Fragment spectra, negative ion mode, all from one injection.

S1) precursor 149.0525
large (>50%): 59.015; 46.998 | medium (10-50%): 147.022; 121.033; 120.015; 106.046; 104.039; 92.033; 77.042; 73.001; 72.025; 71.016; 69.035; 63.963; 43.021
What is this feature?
No confident formula. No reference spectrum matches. RT 2.5 min.

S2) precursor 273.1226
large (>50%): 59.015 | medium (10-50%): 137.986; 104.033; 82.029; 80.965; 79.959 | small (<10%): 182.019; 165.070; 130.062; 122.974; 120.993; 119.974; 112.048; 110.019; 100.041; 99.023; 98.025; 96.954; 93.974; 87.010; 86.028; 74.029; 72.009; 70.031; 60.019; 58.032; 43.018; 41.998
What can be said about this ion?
Small ions: 100.041 C4H6NO2-, 72.009 C2H2NO2-, 59.015 C2H3O2-. No confident formula. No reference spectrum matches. RT 2.5 min.

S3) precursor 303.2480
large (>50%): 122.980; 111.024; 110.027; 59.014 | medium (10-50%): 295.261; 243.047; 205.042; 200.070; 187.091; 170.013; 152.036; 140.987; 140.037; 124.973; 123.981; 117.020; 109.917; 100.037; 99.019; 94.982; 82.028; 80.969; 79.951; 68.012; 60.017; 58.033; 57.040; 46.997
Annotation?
Small ions: 99.019 C3H3N2O2-, 59.014 C2H3O2-. No confident formula. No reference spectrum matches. RT 2.5 min.

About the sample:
Organism: Haliotis discus hannai
Acquired on: ABI Sciex 5600 TripleTOF
Preparation in this study: Hepatopancreas of three pooled abalones ground in liquid nitrogen, extracted with methanol:acetonitrile:water 2:2:1, dried and reconstituted; HILIC UHPLC (BEH Amide) on TripleTOF 6600, positive and negative mode.
Material: hepatopancreas
Treatment: 31 °C acute heat for 3 hours
Acclimation: 30 °C for 62 days
Method: negative ion mode, HILIC
Sample metadata: heat exposure: group H exposure to 31°C for 3hours
Project: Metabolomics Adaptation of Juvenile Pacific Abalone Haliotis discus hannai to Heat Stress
